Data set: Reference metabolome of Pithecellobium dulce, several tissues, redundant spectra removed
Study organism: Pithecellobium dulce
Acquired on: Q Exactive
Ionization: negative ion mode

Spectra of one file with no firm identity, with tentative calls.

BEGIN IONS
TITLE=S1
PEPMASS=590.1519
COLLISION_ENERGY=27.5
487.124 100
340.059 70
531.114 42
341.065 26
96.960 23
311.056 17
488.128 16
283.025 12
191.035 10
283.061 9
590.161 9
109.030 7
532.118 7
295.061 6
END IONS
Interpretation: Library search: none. No formula scored well. Small ions: 109.030 C6H5O2-.

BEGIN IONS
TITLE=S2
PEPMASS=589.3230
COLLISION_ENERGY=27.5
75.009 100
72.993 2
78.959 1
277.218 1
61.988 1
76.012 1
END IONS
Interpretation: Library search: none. Tentative formulas, best first: C30H45N4O8- 0.13. Small ions: 75.009 C2H3O3-.

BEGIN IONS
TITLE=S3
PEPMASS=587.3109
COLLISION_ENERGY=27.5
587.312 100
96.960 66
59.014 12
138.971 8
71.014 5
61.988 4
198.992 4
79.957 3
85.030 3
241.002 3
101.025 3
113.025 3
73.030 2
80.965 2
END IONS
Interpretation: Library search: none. Tentative formulas, best first: C27H47N4O8S- 0.10. Small ions: 71.014 C3H3O2-, 59.014 C2H3O2-.

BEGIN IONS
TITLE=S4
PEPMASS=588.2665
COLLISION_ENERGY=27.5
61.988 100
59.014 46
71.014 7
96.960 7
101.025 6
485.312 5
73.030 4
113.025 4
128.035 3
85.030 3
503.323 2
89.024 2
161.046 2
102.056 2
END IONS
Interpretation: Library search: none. Tentative formulas, best first: C27H42NO13- 0.57. Under C27H42NO13-: fragments: 113.025 C5H5O3-, 101.025 C4H5O3-, 73.030 C3H5O2-, 71.014 C3H3O2-, 59.014 C2H3O2-.

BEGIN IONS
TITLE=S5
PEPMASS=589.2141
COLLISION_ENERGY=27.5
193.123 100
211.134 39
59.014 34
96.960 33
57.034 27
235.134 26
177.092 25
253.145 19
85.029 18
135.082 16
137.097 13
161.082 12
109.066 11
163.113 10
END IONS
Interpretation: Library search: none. Tentative formulas, best first: C26H37O15- 0.73. Under C26H37O15-: fragment formulas: 253.145 C14H21O4-, 235.134 C14H19O3-, 211.134 C12H19O3-, 193.123 C12H17O2-, 177.092 C11H13O2-, 163.113 C11H15O-, 161.082 C7H13O4-, 137.097 C9H13O-, 135.082 C9H11O-, 109.066 C7H9O-, 85.029 C4H5O2-, 59.014 C2H3O2-, 57.034 C3H5O-.

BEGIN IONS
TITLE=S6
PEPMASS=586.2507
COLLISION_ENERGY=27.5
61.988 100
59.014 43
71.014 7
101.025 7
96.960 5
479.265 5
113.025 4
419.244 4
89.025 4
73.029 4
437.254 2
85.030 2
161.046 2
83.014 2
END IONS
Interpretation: Tentative composition C27H40NO13-.
Peak assignments: 59.014 = C2H3O2- | 71.014 = C3H3O2- | 89.025 = C3H5O3- | 101.025 = C4H5O3- | 113.025 = C5H5O3- | 419.244 = C24H35O6- loss of C3H5NO7 | 479.265 = C26H39O8- loss of CHNO5

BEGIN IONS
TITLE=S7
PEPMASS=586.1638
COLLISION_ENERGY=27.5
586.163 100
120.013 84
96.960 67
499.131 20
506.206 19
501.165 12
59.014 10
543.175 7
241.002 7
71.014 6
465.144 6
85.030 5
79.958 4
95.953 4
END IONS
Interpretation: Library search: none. No formula scored well. Small ions: 85.030 C4H5O2-, 71.014 C3H3O2-, 59.014 C2H3O2-.

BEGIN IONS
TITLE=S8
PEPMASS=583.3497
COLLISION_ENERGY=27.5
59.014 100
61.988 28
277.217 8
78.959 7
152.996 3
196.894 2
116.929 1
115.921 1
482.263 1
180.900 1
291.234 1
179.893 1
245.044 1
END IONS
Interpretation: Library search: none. Tentative formulas, best first: C30H52N2O7P- 0.09. Small ions: 59.014 C2H3O2-.

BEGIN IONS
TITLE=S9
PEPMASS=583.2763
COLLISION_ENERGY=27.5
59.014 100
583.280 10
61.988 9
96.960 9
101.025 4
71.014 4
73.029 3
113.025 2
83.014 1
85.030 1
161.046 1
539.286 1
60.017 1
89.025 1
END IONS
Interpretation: Ion C29H43O12-, likely [M-H]- of C29H44O12; structure open.
Peak assignments: 59.014 = C2H3O2- | 101.025 = C4H5O3- | 583.280 = C29H43O12- (precursor)

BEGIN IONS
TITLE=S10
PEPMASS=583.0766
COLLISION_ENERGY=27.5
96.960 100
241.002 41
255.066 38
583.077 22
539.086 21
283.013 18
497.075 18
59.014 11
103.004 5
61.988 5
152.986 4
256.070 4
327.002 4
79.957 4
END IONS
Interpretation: Tentative composition C24H23O15S-.
Peak assignments: 59.014 = C2H3O2- | 96.960 = HO4S- | 103.004 = C3H3O4- | 152.986 = C3H5O5S- | 241.002 = C6H9O8S- | 255.066 = C15H11O4- | 283.013 = C8H11O9S- | 497.075 = C21H21O12S- loss of C3H2O3 | 539.086 = C23H23O13S- loss of CO2 | 583.077 = C24H23O15S- (precursor)

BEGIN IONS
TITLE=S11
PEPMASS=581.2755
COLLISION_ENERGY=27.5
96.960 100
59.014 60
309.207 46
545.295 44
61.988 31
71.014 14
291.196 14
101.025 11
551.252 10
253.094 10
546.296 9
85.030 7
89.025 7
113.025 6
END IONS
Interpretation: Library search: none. No formula scored well. Small ions: 113.025 C5H5O3-, 101.025 C4H5O3-, 89.025 C3H5O3-, 85.030 C4H5O2-, 71.014 C3H3O2-, 59.014 C2H3O2-.

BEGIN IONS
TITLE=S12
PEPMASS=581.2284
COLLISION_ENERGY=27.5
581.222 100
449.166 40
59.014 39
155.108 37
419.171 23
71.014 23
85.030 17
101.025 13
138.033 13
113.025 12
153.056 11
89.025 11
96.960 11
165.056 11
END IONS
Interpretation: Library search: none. Tentative formulas, best first: C26H37N4O9S- 0.12. Small ions: 155.108 C9H15O2-, 153.056 C8H9O3-, 113.025 C5H5O3-, 101.025 C4H5O3-, 89.025 C3H5O3-, 85.030 C4H5O2-, 71.014 C3H3O2-, 59.014 C2H3O2-.

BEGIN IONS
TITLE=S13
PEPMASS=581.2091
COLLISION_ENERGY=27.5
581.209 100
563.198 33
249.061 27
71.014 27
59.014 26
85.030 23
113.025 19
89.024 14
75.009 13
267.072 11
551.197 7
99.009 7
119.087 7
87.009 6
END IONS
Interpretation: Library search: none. Tentative formulas, best first: C24H37O16- 0.72; C25H33N4O12- 0.26. Under C24H37O16-: fragment formulas: 563.198 C24H35O15-, 551.197 C23H35O15-, 267.072 C9H15O9-, 249.061 C9H13O8-, 119.087 C9H11-, 113.025 C5H5O3-, 99.009 C4H3O3-, 89.024 C3H5O3-, 87.009 C3H3O3-, 85.030 C4H5O2-, 75.009 C2H3O3-, 71.014 C3H3O2-, 59.014 C2H3O2-. Neutral losses: H2O to 563.198.

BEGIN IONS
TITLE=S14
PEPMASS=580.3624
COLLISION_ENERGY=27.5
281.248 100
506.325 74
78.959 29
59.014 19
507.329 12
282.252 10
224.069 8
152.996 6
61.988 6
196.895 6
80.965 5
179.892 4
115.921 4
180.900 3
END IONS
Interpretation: Tentatively the lipid LPC 18:1 (C26H52NO7P, [M+CH3COO]-).
Peak assignments: 59.014 = C2H3O2- | 78.959 = O3P- | 152.996 = C3H6O5P- | 224.069 = C7H15NO5P- | 281.248 = C18H33O2- | 506.325 = C25H49NO7P- loss of C3H6O2

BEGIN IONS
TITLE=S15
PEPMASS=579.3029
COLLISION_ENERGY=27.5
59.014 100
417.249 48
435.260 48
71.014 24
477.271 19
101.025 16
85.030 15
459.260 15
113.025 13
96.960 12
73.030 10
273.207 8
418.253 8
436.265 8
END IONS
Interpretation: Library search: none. Tentative formulas, best first: C28H43N4O9- 0.25. Small ions: 113.025 C5H5O3-, 101.025 C4H5O3-, 85.030 C4H5O2-, 73.030 C3H5O2-, 71.014 C3H3O2-, 59.014 C2H3O2-.
